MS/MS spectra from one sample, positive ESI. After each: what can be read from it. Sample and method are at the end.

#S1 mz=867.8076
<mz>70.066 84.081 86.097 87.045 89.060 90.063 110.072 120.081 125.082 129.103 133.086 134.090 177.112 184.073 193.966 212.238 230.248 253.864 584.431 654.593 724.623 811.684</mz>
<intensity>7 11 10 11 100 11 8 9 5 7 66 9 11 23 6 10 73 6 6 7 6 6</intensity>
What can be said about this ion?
Small ions: 129.103 C6H13N2O+, 120.081 C8H10N+, 110.072 C5H8N3+, 89.060 C4H9O2+, 87.045 C4H7O2+, 86.097 C5H12N+, 84.081 C5H10N+, 70.066 C4H8N+. Observed at 159 s.

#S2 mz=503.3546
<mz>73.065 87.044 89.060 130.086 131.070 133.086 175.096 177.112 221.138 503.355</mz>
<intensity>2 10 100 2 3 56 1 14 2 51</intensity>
<annotation>"" "C4H7O2+" "C4H9O2+" "" "" "" "" "" "" "C25H52NaO8+ (precursor)"</annotation>
Identity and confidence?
Likely formula C25H52O8 ([M+Na]+, ion C25H52NaO8+). Class: Organooxygen compounds. This ion alone may not settle the call. Observed at 174 s.

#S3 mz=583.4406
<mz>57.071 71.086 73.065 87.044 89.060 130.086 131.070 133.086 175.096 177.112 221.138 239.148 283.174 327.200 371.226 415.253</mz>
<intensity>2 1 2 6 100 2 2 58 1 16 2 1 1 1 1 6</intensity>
<annotation>"" "" "" "C4H7O2+" "C4H9O2+" "" "" "" "" "" "" "" "" "" "" ""</annotation>
Identity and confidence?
[M+H]+ of C30H62O10; probably Polidocanol, CCCCCCCCCCCCOCCOCCOCCOCCOCCOCCOCCOCCOCCO or a near isomer. Observed at 177 s.
Structure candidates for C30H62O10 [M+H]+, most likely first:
Polidocanol, CCCCCCCCCCCCOCCOCCOCCOCCOCCOCCOCCOCCOCCO (50%)
something else (50%)

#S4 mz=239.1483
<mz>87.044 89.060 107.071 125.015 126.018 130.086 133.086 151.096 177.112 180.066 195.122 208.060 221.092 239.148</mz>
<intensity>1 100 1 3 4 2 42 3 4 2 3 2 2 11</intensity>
<annotation>"" "C4H9O2+ (*CCOCCO)" "" "" "" "" "" "" "" "" "" "" "" "C10H23O6+ (precursor)"</annotation>
Identity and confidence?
[M+H]+ of C10H22O6, probably pentaethylene glycol, OCCOCCOCCOCCOCCO. Observed at 164 s.
Structure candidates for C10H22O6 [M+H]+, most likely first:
pentaethylene glycol, OCCOCCOCCOCCOCCO (90%)
something else (10%)

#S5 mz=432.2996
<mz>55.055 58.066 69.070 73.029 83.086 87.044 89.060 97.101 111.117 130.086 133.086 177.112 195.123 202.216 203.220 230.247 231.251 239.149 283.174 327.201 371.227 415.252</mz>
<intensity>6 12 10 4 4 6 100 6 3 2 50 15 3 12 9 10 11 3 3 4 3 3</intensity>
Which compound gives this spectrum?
Small ions: 97.101 C7H13+, 89.060 C4H9O2+, 87.044 C4H7O2+, 69.070 C5H9+, 58.066 C3H8N+, 55.055 C4H7+. Observed at 160 s.

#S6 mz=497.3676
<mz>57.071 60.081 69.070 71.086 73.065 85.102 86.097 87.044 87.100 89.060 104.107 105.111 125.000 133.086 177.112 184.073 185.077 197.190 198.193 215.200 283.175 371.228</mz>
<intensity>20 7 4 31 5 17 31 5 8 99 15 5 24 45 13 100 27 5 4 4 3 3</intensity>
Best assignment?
Small ions: 104.107 C5H14NO+, 89.060 C4H9O2+, 87.044 C4H7O2+, 86.097 C5H12N+, 85.102 C6H13+, 73.065 C4H9O+, 71.086 C5H11+, 60.081 C3H10N+, 57.071 C4H9+. Observed at 168 s.

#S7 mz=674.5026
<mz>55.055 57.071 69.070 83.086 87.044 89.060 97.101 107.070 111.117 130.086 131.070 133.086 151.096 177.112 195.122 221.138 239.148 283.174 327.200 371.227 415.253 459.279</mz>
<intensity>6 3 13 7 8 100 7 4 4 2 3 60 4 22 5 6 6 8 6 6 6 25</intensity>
<annotation>"C4H7+" "" "C5H9+" "C6H11+" "C4H7O2+" "C4H9O2+" "C7H13+" "" "" "" "" "" "C6H15O4+" "" "C8H19O5+" "C10H21O5+" "C10H23O6+" "" "" "" "C18H39O10+" "C20H43O11+"</annotation>
What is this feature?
Tentative composition C33H72NO12+. Observed at 164 s.
Structure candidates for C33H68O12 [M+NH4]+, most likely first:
CCCCCCCCCCCOCCOCCOCCOCCOCCOCCOCCOCCOCCOCCOCCO (24%)
something else (76%)

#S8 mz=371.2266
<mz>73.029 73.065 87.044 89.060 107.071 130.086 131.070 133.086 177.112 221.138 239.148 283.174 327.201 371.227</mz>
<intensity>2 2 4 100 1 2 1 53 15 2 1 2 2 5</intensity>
<annotation>"" "" "C4H7O2+" "C4H9O2+" "" "" "" "" "" "" "" "" "" "C16H35O9+ (precursor)"</annotation>
Identity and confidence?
[M+H]+ of C16H34O9; best candidate, uncertain: Octaethylene glycol, OCCOCCOCCOCCOCCOCCOCCOCCO. Observed at 165 s.
Structure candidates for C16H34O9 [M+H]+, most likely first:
Octaethylene glycol, OCCOCCOCCOCCOCCOCCOCCOCCO (64%)
something else (36%)

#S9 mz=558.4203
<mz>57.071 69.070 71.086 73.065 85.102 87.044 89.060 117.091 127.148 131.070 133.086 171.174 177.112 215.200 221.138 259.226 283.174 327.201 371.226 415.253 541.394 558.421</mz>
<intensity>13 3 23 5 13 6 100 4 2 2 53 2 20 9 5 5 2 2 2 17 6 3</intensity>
<annotation>"C4H9+" "" "C5H11+" "C4H9O+" "C6H13+" "C4H7O2+" "C4H9O2+" "C6H13O2+" "" "" "" "" "" "C13H27O2+" "C10H21O5+" "C15H31O3+" "" "" "" "C18H39O10+" "C27H57O10+ (loss of NH3)" "C27H60NO10+ (precursor)"</annotation>
Which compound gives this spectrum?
[M+NH4]+ of C27H56O10; best candidate, uncertain: CCCCCCCCCOCCOCCOCCOCCOCCOCCOCCOCCOCCO. Class: Organooxygen compounds. Observed at 166 s.
Structure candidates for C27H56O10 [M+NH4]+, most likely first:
CCCCCCCCCOCCOCCOCCOCCOCCOCCOCCOCCOCCO (53%)
something else (47%)

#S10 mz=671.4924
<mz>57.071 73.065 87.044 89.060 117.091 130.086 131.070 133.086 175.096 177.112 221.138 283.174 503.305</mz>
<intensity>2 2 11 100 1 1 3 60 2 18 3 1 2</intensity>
<annotation>"" "" "C4H7O2+" "C4H9O2+" "" "" "" "" "" "" "" "" ""</annotation>
Best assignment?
Tentative composition C34H71O12+. Class: Organooxygen compounds. Observed at 176 s.

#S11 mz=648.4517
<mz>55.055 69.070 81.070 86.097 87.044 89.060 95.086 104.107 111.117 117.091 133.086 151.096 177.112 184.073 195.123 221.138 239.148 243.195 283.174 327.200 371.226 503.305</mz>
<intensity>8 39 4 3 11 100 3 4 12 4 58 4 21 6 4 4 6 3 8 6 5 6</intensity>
<annotation>"C4H7+" "C5H9+" "" "" "C4H7O2+" "C4H9O2+" "" "" "C8H15+" "" "" "" "" "" "C8H19O5+" "C10H21O5+" "C10H23O6+" "" "C12H27O7+" "" "" "C22H47O12+"</annotation>
Best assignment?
Likely formula C30H62O13 ([M+NH4]+, ion C30H66NO13+). Observed at 147 s.
Structure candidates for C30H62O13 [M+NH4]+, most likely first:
CCCCCCC(O)COCCOCCOCCOCCOCCOCCOCCOCCOCCOCCOCCO (in silico) (9%)
OCCCCCCCCOCCOCCOCCOCCOCCOCCOCCOCCOCCOCCOCCO (in silico) (4%)
something else (87%)

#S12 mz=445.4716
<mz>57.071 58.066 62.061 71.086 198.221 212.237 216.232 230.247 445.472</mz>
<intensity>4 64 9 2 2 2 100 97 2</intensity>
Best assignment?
Small ions: 62.061 C2H8NO+, 58.066 C3H8N+. Observed at 157 s.

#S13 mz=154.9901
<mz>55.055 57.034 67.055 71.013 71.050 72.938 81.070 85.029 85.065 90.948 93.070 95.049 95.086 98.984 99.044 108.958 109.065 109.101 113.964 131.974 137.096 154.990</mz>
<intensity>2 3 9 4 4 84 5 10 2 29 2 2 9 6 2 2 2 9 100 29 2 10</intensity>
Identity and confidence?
Reads as inorganic or metal-containing ion. Observed at 147 s.

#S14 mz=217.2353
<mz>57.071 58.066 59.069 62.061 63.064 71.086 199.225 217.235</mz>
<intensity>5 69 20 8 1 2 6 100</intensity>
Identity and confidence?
Likely formula C13H29NO ([M+H]+, ion C13H30NO+). The selected precursor is its M+1 isotope peak. Observed at 156 s.

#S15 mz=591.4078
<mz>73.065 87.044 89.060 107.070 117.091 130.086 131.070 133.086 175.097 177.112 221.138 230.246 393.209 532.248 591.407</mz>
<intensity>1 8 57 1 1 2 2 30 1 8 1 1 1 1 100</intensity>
<annotation>"" "C4H7O2+" "C4H9O2+" "" "" "" "" "" "" "" "" "" "" "" "C29H60NaO10+ (precursor)"</annotation>
What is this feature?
Tentative composition C29H60NaO10+. This ion alone may not settle the call. Observed at 169 s.

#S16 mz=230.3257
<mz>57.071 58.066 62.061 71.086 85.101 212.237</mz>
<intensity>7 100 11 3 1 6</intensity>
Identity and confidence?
Not annotated. Observed at 158 s.

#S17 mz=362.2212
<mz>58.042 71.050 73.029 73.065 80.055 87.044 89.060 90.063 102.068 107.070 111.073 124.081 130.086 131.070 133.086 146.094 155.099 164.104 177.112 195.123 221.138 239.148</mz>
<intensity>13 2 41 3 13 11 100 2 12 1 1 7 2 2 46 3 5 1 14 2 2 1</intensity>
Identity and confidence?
Small ions: 89.060 C4H9O2+, 87.044 C4H7O2+, 73.029 C3H5O2+. Observed at 162 s.

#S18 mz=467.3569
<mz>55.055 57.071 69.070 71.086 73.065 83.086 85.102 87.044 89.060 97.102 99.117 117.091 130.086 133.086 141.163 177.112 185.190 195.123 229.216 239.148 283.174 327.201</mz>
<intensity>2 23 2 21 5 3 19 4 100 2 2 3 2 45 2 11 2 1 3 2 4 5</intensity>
<annotation>"" "C4H9+" "" "C5H11+" "C4H9O+" "" "C6H13+" "C4H7O2+" "C4H9O2+" "" "" "" "" "" "" "" "" "" "" "" "" "C14H31O8+"</annotation>
Annotation?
[M+H]+ of C24H50O8; a weak lead is CCCCCCCCCCOCCOCCOCCOCCOCCOCCOCCO or something close to it. Observed at 171 s.
Structure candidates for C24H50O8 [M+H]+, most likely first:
CCCCCCCCCCOCCOCCOCCOCCOCCOCCOCCO (55%)
something else (45%)

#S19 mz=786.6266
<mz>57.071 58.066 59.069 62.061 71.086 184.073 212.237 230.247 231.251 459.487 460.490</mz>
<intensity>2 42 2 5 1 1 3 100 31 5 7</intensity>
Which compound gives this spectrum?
Small ions: 62.061 C2H8NO+, 58.066 C3H8N+. Observed at 160 s.

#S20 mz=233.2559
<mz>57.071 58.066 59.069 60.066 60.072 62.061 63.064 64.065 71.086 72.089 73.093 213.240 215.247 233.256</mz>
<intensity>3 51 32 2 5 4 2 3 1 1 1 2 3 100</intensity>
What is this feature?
No confident match or formula. Observed at 159 s.

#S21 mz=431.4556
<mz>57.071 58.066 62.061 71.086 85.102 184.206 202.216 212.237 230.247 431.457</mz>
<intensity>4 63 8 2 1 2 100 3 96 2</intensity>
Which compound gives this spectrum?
Small ions: 62.061 C2H8NO+, 58.066 C3H8N+. Observed at 157 s.

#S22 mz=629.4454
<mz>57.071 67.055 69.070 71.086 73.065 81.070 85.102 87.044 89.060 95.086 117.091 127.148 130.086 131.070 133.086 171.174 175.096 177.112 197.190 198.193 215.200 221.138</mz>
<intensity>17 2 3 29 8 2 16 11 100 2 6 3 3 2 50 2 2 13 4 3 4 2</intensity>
<annotation>"C4H9+" "" "" "C5H11+" "C4H9O+" "" "C6H13+" "C4H7O2+" "C4H9O2+" "" "C6H13O2+" "" "" "" "" "" "" "" "" "" "" ""</annotation>
Annotation?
[M+H]+ of C31H64O12; a weak lead is CCCCCCCCCOCCOCCOCCOCCOCCOCCOCCOCCOCCOCCOCCO or something close to it. Observed at 167 s.
Structure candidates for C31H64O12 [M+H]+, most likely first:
CCCCCCCCCOCCOCCOCCOCCOCCOCCOCCOCCOCCOCCOCCO (38%)
something else (62%)

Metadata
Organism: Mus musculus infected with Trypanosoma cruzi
Acquired on: q-exactive plus
This injection: health: chronic Chagas disease; material: left ventricle, inner wall; treatment: Trypanosoma cruzi infection
Dataset: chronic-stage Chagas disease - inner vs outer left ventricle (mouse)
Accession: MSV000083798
